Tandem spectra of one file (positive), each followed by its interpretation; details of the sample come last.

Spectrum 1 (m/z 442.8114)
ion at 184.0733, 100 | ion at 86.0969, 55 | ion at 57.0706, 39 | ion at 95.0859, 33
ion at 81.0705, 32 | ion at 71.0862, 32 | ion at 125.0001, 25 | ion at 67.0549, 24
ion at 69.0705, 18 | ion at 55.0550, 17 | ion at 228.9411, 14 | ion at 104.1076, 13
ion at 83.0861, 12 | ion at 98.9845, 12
By mass alone: 104.1076 C5H14NO+, 95.0859 C7H11+, 86.0969 C5H12N+, 83.0861 C6H11+, 81.0705 C6H9+, 71.0862 C5H11+, 69.0705 C5H9+, 67.0549 C5H7+, 57.0706 C4H9+, 55.0550 C4H7+. Retention 5.7 min.

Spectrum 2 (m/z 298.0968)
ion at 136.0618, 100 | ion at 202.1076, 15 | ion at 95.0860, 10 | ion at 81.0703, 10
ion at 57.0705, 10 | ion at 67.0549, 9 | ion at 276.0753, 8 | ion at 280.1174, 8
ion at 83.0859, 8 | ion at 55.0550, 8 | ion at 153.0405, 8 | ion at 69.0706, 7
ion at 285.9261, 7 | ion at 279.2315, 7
Likely 5'-methylthioadenosine, CSCC1OC(n2cnc3c(N)ncnc32)C(O)C1O (C11H15N5O3S, [M+H]+). Likely class: 5'-deoxyribonucleosides. (p = 0.76). Retention 0.7 min.
Candidates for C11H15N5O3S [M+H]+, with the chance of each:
5'-methylthioadenosine, CSCC1OC(n2cnc3c(N)ncnc32)C(O)C1O 0.76
other 0.24
Annotated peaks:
m/z 153.0405 C5H5N4O2+
m/z 136.0618 C5H6N5+ protonated adenine
m/z 95.0860 C7H11+
m/z 83.0859 C6H11+
m/z 81.0703 C6H9+
m/z 69.0706 C5H9+
m/z 67.0549 C5H7+
m/z 57.0705 C4H9+
m/z 55.0550 C4H7+

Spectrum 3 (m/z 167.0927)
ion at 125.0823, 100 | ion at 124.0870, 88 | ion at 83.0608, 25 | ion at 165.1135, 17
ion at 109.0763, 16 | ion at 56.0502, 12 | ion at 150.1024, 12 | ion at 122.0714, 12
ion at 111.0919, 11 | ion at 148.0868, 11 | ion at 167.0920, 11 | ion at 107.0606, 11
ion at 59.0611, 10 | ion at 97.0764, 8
Likely formula C7H10N4O ([M+H]+, ion C7H11N4O+). (p = 0.70). Retention 4.5 min.
Annotated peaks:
m/z 167.0920 C7H11N4O+ precursor
m/z 125.0823 C5H9N4+ loss of C2H2O
m/z 124.0870 C6H10N3+ loss of HNCO
m/z 122.0714 C6H8N3+ loss of CH3NO
m/z 111.0919 C6H11N2+ loss of CN2O
m/z 109.0763 C6H9N2+ loss of CH2N2O
m/z 107.0606 C6H7N2+ loss of CH4N2O
m/z 97.0764 C5H9N2+ loss of C2H2N2O
m/z 83.0608 C4H7N2+ loss of C3H4N2O
m/z 59.0611 C2H7N2+
m/z 56.0502 C3H6N+

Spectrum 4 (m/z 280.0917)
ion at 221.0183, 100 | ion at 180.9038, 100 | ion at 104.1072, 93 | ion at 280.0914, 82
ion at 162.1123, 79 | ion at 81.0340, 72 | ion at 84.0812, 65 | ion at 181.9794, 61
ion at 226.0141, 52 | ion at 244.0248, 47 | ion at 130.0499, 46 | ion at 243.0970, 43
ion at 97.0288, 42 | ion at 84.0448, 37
Tentatively Glycero-3-phosphocholine, C[N+](C)(C)CCOP(=O)([O-])OCC(O)CO (C8H20NO6P, [M+Na]+). Retention 0.3 min.

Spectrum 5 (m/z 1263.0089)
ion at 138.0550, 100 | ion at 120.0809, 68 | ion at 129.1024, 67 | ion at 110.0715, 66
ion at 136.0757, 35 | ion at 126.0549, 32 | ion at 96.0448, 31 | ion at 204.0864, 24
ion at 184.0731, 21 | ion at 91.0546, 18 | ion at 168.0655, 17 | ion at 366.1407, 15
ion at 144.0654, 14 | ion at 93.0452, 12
By mass alone: 144.0654 C6H10NO3+, 120.0809 C8H10N+, 110.0715 C5H8N3+, 96.0448 C5H6NO+, 93.0452 C5H5N2+, 91.0546 C7H7+. Often a marker: 120.0809 (phenylalanine immonium), 110.0715 (histidine immonium), 91.0546 (benzyl or tropylium); isomers are possible. Retention 5.8 min.

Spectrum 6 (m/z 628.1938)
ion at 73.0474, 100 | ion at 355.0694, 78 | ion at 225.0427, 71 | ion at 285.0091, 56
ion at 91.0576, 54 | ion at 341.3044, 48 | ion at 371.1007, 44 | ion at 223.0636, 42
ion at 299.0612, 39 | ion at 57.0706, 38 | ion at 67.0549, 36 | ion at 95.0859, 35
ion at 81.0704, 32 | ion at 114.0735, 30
Likely siloxane background ion. (p = 0.95). Retention 3.6 min.

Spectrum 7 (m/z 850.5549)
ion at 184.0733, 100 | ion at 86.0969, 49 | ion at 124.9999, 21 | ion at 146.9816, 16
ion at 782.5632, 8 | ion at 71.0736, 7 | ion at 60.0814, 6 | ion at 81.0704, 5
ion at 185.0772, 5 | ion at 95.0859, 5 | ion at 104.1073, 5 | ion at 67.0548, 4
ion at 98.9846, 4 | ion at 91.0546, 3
By mass alone: 86.0969 C5H12N+, 81.0704 C6H9+, 60.0814 C3H10N+. Retention 5.6 min.

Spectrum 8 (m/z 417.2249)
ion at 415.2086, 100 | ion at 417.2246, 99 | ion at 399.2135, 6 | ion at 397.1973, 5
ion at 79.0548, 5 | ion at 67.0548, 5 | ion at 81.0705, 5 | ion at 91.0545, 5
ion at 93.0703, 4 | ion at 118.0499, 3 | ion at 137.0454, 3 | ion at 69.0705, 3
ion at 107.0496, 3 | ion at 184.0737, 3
Best ion formula, uncertain: C22H34NaO6+. This ion alone may not settle the call. Retention 2.5 min.

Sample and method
Sample origin: Mus musculus
Mass spectrometer: Q Exactive
Material: heart slices
Extract: methanol-water (1:1)
Latitude and longitude as deposited: 35.19 N, 97.44 W
Method: C8 column, positive mode, Q Exactive
Dataset: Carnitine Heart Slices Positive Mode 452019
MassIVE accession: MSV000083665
